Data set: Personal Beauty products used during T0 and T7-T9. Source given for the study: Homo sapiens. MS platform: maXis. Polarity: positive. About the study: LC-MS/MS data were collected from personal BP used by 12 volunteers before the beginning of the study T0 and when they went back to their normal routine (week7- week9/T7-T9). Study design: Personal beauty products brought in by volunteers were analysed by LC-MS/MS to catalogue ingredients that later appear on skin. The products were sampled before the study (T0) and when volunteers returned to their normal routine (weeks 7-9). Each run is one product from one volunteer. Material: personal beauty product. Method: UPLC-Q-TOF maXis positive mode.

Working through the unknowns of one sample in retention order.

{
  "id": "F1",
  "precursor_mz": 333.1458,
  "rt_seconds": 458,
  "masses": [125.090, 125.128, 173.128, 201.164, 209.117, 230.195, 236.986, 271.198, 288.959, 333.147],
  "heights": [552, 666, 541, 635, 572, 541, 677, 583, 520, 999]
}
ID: The ion is C20H22NaO3+. This ion alone may not settle the call. Some main peaks are unassigned, so the spectrum may be mixed.

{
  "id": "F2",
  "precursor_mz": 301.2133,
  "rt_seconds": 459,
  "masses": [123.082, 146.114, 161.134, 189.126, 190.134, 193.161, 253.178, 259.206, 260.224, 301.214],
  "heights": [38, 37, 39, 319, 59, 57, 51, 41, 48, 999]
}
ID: Fragments with one fitting formula: 123.082 C8H11O+. Candidate ion formulas, none certain: C15H29N2O4+ 0.42.

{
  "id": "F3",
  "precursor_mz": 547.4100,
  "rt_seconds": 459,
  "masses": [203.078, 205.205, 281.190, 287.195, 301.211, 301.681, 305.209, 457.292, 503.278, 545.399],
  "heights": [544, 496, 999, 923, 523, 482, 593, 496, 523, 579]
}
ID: Candidate ion formulas, none certain: C32H55N2O5+ 0.10.

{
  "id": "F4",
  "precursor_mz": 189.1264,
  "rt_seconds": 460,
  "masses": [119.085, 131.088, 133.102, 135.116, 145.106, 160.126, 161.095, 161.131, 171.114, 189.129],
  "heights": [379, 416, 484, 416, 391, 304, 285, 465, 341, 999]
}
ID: Best ion formula, uncertain: C13H17O+. This scan alone may not settle the call.

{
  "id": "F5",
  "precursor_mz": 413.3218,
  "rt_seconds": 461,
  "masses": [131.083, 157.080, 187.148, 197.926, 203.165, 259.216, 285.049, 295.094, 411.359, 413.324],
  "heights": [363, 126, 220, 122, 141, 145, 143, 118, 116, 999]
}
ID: Best ion formula, uncertain: C22H46NaO5+. This ion alone may not settle the call.

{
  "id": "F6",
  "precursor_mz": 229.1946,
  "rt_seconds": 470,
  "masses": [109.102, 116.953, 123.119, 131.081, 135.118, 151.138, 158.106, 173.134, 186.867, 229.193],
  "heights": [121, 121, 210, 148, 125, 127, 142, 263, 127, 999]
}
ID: Best ion formula, uncertain: C17H25+. This scan alone may not settle the call. Some main peaks are unassigned, so the spectrum may be mixed.

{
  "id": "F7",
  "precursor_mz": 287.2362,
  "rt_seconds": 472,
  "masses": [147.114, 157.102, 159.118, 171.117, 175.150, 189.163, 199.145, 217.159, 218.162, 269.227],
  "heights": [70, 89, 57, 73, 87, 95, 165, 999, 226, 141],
  "assignment": ["", "C12H13+ (C8H18O lost)", "C12H15+ (C8H16O lost)", "C13H15+ (C7H16O lost)", "", "C14H21+ (C6H10O lost)", "", "C15H21O+ (C5H10 lost)", "", "C20H29+ (H2O lost)"]
}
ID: The ion is C20H31O+. This scan alone may not settle the call. (p = 0.93)

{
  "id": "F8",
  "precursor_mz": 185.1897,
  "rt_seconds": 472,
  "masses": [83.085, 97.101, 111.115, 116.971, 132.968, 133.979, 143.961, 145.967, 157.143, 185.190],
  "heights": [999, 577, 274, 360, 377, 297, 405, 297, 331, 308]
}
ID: Likely formula C12H24O ([M+H]+, ion C12H25O+). Some main peaks are unassigned, so the spectrum may be mixed.

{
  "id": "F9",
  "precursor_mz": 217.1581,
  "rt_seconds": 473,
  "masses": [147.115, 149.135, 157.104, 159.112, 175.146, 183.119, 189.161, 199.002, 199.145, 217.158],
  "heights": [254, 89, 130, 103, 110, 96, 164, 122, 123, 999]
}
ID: Best ion formula, uncertain: C15H21O+.

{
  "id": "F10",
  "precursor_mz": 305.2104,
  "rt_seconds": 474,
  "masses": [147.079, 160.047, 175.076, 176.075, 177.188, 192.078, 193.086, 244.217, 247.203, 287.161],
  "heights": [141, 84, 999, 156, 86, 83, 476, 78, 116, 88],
  "assignment": ["C10H11O+ (C9H18O2 lost)", "", "C11H11O2+ (C8H18O lost)", "", "", "", "C11H13O3+ (C8H16 lost)", "", "", ""]
}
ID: Likely formula C19H28O3 ([M+H]+, ion C19H29O3+). (p = 0.79)

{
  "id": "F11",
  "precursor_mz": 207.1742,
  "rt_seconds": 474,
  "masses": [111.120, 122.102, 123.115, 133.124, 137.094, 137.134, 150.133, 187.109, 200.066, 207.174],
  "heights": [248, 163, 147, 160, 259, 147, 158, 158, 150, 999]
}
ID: Best ion formula, uncertain: C14H23O+. Some main peaks are unassigned, so the spectrum may be mixed.

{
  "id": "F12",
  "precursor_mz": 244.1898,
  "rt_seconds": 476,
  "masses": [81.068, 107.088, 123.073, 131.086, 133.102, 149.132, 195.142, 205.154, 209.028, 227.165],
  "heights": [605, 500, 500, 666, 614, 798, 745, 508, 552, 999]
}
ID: Best ion formula, uncertain: C13H26NO3+. Some main peaks are unassigned, so the spectrum may be mixed.

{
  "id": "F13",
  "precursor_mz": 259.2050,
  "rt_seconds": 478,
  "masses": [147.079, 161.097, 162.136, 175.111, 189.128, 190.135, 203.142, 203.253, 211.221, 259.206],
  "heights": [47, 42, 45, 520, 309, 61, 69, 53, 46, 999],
  "assignment": ["C10H11O+ (C8H16 lost)", "C11H13O+ (C7H14 lost)", "", "C12H15O+ (C6H12 lost)", "C13H17O+ (C5H10 lost)", "", "C14H19O+ (C4H8 lost)", "", "", "C18H27O+ (precursor)"]
}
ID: [M+H]+ of C18H26O; best candidate, uncertain: Tonalide, CC(=O)c1cc2c(cc1C)C(C)(C)C(C)CC2(C)C. (p = 0.56).
Possible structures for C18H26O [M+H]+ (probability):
0.56 Tonalide, CC(=O)c1cc2c(cc1C)C(C)(C)C(C)CC2(C)C
0.11 traseolide, CC(=O)c1cc2c(cc1C)C(C)(C)C(C)C2C(C)C
0.04 Versalide, CCc1cc2c(cc1C(C)=O)C(C)(C)CCC2(C)C
0.03 1-(2-ethyl-1,1,3,3,6-pentamethyl-2H-inden-5-yl)ethanone, CCC1C(C)(C)c2cc(C)c(C(C)=O)cc2C1(C)C
0.26 other

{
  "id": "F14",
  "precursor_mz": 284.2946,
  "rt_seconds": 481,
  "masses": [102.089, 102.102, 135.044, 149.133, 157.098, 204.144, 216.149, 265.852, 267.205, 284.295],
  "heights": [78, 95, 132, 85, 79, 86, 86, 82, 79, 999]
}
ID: Best ion formula, uncertain: C18H38NO+.

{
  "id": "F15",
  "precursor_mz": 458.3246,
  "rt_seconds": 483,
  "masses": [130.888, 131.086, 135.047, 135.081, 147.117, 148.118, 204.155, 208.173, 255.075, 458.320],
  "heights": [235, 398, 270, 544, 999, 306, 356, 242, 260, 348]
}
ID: Fragments with one fitting formula: 147.117 C11H15+, 131.086 C10H11+.

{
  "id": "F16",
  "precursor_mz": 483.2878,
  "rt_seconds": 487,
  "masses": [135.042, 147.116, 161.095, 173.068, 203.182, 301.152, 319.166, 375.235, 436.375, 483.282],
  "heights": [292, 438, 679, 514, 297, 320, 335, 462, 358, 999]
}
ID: No annotation.

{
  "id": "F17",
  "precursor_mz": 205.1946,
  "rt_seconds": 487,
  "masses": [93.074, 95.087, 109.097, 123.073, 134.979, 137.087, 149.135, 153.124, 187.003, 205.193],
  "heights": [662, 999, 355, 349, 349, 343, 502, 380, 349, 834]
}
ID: The ion is C15H25+. Some main peaks are unassigned, so the spectrum may be mixed.

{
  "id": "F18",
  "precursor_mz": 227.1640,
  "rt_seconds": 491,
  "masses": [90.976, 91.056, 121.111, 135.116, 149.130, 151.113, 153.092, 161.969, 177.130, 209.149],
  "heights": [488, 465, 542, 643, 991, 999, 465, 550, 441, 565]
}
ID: The ion is C13H23O3+. Some main peaks are unassigned, so the spectrum may be mixed.

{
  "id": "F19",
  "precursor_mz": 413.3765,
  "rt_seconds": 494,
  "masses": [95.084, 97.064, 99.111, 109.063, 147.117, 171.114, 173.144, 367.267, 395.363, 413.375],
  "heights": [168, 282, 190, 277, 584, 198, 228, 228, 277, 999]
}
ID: Mass differences fit H2O to 395.363. Fragments with one fitting formula: 147.117 C11H15+. Candidate ion formulas, none certain: C24H49N2O3+ 0.36.

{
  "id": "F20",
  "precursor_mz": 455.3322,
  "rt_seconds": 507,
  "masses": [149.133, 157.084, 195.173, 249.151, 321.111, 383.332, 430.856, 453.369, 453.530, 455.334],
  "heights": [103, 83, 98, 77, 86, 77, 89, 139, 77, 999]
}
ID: Best ion formula, uncertain: C24H48NaO6+. This ion alone may not settle the call.

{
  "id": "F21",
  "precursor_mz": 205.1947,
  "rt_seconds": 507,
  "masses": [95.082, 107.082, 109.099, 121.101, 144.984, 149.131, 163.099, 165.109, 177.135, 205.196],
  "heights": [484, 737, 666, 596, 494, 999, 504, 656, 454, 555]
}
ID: The ion is C15H25+. Some main peaks are unassigned, so the spectrum may be mixed.

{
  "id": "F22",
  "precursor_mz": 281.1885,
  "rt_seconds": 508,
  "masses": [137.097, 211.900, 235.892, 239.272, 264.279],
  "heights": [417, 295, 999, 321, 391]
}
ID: The ion is C18H26NaO+. This ion alone may not settle the call. Some main peaks are unassigned, so the spectrum may be mixed.

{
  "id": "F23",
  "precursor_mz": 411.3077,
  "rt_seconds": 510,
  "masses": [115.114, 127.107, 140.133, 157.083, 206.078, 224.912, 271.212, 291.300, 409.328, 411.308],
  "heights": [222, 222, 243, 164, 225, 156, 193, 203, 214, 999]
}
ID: Best ion formula, uncertain: C22H44NaO5+. This ion alone may not settle the call. Some main peaks are unassigned, so the spectrum may be mixed.

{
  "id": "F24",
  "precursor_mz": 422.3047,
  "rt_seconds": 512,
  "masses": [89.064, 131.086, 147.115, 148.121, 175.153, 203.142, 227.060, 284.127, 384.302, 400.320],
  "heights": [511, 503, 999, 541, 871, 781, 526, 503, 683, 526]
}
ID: Best ion formula, uncertain: C28H40NO2+. This scan alone may not settle the call. Some main peaks are unassigned, so the spectrum may be mixed.

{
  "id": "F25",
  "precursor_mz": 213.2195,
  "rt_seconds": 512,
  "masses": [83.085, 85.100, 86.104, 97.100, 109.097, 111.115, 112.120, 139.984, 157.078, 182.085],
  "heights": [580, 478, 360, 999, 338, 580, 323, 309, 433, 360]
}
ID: Fragments with one fitting formula: 97.100 C7H13+, 85.100 C6H13+, 83.085 C6H11+.

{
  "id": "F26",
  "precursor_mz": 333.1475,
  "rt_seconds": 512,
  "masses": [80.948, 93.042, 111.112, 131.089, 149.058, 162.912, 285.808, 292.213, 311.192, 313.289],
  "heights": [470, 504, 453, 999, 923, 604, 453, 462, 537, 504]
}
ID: The ion is C20H22NaO3+. This ion alone may not settle the call. Some main peaks are unassigned, so the spectrum may be mixed.

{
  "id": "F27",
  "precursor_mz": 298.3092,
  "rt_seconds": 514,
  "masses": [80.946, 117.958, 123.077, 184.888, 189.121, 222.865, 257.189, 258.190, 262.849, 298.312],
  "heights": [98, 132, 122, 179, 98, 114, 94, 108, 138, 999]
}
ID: Best ion formula, uncertain: C19H40NO+. This scan alone may not settle the call.

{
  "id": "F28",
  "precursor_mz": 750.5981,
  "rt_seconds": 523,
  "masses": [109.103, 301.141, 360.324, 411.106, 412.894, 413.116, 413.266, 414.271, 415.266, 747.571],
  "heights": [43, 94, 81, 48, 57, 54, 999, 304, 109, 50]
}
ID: Candidate ion formulas, none certain: C41H85NO8P+ 0.26.

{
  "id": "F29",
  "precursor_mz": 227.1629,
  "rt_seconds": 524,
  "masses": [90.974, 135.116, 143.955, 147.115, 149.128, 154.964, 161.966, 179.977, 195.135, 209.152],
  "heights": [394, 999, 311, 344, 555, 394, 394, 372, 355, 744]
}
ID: The ion is C13H23O3+. This scan alone may not settle the call. Some main peaks are unassigned, so the spectrum may be mixed.

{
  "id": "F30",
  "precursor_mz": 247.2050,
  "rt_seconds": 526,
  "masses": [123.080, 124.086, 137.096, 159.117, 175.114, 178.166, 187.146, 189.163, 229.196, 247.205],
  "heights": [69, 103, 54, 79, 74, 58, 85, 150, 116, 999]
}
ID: Best ion formula, uncertain: C17H27O+.

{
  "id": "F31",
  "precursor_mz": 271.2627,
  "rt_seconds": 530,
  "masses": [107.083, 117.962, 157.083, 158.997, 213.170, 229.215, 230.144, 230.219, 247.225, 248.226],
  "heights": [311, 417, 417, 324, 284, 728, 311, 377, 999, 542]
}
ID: Best ion formula, uncertain: C17H35O2+. Some main peaks are unassigned, so the spectrum may be mixed.

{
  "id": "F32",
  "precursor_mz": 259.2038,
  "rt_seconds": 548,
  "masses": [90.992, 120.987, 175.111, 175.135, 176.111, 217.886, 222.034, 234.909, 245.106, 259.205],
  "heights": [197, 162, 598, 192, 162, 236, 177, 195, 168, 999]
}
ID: Best ion formula, uncertain: C18H27O+. This scan alone may not settle the call. Some main peaks are unassigned, so the spectrum may be mixed.

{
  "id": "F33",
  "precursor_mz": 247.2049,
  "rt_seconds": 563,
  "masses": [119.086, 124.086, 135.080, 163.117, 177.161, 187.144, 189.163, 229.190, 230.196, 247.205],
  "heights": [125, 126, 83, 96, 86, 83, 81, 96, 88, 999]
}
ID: The ion is C17H27O+.

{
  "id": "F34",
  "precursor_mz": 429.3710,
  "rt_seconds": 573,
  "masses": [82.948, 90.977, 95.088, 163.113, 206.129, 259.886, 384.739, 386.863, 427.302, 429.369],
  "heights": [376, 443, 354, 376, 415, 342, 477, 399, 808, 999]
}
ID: The ion is C29H49O2+. This scan alone may not settle the call. Some main peaks are unassigned, so the spectrum may be mixed.
